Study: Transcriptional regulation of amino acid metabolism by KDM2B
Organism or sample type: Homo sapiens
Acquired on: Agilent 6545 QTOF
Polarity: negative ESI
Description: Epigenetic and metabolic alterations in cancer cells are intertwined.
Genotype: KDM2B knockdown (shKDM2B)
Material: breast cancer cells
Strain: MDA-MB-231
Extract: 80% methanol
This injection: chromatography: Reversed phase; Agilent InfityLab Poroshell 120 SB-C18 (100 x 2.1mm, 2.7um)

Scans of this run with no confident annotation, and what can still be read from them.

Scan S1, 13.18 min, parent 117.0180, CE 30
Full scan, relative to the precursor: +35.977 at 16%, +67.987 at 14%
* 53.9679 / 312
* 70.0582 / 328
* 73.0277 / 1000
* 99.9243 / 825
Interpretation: Reads as inorganic or metal-containing ion.

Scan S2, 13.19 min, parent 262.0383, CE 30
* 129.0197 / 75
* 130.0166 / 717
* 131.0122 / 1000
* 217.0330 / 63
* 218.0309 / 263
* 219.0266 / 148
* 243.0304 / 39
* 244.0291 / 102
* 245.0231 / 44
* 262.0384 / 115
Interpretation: Reads as metal adduct ion.

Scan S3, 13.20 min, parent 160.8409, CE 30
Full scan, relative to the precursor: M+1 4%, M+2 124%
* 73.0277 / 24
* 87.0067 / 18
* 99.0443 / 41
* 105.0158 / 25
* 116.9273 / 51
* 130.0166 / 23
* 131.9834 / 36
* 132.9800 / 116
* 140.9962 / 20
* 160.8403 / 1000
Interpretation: Reads as inorganic or metal-containing ion. A better scan would help confirm this.

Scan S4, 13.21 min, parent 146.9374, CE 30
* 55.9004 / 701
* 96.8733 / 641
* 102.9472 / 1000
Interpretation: Reads as inorganic or metal-containing ion. A better scan would help confirm this.

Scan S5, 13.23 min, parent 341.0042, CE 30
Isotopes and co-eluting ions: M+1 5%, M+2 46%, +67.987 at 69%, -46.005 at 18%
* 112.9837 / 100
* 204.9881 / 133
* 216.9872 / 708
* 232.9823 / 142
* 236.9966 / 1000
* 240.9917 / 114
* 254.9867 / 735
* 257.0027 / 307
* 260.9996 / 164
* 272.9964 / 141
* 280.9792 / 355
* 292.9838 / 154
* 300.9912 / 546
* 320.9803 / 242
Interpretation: Reads as metal adduct ion.

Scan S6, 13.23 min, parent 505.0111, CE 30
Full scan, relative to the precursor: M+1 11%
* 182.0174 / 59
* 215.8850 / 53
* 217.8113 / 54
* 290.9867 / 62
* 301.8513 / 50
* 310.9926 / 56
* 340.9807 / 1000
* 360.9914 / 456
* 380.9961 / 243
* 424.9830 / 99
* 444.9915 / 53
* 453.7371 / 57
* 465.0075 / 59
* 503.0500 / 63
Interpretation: Reads as inorganic or metal-containing ion. A better scan would help confirm this.

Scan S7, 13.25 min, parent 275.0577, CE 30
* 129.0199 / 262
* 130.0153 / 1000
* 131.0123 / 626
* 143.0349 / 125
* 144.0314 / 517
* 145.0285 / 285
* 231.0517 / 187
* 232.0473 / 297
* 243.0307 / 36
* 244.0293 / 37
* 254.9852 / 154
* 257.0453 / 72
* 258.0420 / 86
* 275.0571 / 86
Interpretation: Probably not a sample metabolite as such: nickel adduct ion, NiC12H15N3O-.

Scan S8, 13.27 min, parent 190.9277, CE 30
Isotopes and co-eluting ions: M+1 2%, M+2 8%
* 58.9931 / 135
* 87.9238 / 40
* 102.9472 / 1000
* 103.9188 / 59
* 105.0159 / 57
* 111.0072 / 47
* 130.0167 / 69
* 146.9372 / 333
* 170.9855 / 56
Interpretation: Reads as inorganic or metal-containing ion.

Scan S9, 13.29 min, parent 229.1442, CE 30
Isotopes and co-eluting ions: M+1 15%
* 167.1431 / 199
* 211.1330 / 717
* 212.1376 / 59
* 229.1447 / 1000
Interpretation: Precursor loses H2O to 211.1330. Tentative formulas, best first: C12H21O4- (58% of fragment height). Top candidate: [M-H]- of C12H22O4. Assuming C12H21O4-: fragments: 211.1330 C12H19O3-, 167.1431 C11H19O-. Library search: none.

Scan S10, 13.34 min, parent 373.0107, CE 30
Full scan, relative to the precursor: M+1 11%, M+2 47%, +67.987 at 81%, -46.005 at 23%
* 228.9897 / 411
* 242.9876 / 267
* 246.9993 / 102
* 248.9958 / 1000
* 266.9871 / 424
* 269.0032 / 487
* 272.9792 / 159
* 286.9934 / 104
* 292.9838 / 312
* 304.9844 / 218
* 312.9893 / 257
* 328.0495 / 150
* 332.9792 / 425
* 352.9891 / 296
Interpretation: Reads as metal adduct ion.

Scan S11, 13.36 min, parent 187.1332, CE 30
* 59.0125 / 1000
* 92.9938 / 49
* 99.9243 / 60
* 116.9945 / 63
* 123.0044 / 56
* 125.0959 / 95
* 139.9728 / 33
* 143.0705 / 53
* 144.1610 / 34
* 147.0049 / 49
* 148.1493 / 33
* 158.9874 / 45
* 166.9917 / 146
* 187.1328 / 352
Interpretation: No formula scored well. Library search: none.

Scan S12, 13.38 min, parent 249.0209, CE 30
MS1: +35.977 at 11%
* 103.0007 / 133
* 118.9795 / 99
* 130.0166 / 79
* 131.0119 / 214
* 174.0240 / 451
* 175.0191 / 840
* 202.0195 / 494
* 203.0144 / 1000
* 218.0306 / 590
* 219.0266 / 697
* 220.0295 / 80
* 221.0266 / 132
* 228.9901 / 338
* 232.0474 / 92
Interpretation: Precursor loses CH2O2 to 203.0144, C2H2O3 to 175.0191. No formula scored well. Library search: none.

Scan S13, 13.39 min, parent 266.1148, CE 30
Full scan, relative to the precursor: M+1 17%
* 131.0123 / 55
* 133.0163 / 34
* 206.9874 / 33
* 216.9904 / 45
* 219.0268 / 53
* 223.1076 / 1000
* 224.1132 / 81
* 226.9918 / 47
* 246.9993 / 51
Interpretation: Tentative composition C12H16N3O4-.
Peak formulas, by exact mass: 223.1076 = C11H15N2O3- (loss of HNCO)

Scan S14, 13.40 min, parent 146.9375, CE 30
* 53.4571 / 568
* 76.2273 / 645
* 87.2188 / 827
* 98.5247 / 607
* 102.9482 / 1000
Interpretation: Reads as inorganic or metal-containing ion. A better scan would help confirm this.

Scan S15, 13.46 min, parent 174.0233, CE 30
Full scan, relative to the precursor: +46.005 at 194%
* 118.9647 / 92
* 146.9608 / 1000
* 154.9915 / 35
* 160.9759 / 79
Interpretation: Reads as inorganic or metal-containing ion.

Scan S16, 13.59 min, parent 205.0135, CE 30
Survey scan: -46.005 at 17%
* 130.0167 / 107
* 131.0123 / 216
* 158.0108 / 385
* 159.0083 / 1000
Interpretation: Tentative composition C10H5O5-. This ion alone may not settle the call.

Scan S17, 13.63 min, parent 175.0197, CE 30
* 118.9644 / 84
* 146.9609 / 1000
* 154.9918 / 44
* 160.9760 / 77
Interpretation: Reads as inorganic or metal-containing ion.

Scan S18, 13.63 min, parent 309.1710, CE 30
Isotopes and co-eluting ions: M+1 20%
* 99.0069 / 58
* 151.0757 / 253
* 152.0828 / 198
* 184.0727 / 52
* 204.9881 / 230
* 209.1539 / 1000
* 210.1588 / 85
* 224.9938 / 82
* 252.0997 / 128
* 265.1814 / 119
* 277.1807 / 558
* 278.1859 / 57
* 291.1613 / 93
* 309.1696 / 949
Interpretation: Tentative composition C17H25O5-. The call may need more than this one scan.
Peak formulas, by exact mass: 151.0757 = C9H11O2- (loss of C8H14O3); 152.0828 = C9H12O2-•; 209.1539 = C13H21O2- (loss of C4H4O3); 309.1696 = precursor

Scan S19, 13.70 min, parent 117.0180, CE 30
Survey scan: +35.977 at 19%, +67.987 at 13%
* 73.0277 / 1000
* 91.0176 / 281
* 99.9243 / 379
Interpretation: Reads as inorganic or metal-containing ion. A better scan would help confirm this.

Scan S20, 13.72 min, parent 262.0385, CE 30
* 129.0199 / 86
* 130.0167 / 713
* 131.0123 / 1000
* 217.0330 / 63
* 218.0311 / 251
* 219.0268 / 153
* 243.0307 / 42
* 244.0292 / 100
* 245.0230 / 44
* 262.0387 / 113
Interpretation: Reads as metal adduct ion.

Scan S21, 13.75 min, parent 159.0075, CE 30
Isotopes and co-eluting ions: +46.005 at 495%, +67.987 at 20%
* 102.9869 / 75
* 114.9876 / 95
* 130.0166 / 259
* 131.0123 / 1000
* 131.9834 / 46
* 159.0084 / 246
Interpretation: C9H3O3-; most likely C9H4O3 as [M-H]-. No structure assigned.

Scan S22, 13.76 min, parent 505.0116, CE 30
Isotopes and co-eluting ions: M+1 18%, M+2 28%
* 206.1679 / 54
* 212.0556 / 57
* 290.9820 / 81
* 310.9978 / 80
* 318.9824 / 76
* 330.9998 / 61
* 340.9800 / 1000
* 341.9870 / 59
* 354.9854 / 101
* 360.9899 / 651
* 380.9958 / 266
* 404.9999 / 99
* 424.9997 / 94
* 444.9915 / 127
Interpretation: Reads as inorganic or metal-containing ion. A better scan would help confirm this.

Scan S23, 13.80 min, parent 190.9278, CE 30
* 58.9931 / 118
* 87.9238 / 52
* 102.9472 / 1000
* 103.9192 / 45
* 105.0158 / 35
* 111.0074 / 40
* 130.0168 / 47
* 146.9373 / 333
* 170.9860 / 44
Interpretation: Reads as inorganic or metal-containing ion.

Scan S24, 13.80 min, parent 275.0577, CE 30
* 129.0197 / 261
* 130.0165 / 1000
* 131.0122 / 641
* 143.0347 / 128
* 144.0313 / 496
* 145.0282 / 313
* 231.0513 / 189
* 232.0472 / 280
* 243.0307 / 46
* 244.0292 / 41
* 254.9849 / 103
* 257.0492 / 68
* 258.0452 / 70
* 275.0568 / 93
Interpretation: Probably not a sample metabolite as such: nickel adduct ion, NiC12H15N3O-.

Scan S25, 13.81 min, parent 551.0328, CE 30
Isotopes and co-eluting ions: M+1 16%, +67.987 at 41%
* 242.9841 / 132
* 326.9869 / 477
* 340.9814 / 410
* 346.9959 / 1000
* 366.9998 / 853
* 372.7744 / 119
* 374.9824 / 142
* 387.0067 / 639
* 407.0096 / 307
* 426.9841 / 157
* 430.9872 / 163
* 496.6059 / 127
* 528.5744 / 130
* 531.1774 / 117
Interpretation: Tentative formulas, best first: C14H21N2O17P2- (78% of fragment height). Top candidate: [M-H]- of C14H22N2O17P2. Assuming C14H21N2O17P2-: peaks explained: 430.9872 C10H13N2O13P2-, 407.0096 C12H12N2O12P-, 387.0067 C7H17O14P2-, 366.9998 C6H12N2O14P-, 326.9869 C5H13O12P2-. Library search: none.

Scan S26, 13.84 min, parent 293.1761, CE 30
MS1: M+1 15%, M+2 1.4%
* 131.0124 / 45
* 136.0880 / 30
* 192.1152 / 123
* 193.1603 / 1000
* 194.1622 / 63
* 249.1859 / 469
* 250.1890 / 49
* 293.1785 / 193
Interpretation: Composition C17H25O4-; not identified further. A better scan would help confirm this.

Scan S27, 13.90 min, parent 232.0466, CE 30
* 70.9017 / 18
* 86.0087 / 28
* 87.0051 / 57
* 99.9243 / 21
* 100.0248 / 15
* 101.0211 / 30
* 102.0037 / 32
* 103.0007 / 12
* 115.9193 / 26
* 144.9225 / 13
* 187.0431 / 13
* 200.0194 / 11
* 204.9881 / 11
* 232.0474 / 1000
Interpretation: Precursor loses CH4O to 200.0194. No formula scored well. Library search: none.

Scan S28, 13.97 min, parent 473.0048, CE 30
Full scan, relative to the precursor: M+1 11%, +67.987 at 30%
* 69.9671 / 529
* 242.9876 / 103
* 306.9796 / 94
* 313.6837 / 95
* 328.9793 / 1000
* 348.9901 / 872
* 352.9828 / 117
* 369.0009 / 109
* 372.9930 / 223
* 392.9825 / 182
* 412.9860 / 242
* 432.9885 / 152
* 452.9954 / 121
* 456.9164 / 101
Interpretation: Reads as metal adduct ion.

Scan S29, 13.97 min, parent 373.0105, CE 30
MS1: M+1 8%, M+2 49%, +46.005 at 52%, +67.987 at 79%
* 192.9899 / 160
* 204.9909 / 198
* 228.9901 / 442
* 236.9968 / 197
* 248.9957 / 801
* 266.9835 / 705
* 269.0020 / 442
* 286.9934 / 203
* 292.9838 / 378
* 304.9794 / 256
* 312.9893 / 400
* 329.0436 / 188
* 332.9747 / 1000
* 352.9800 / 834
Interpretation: Tentative formulas, best first: C16H9ClF3O5- (66% of fragment height). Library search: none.
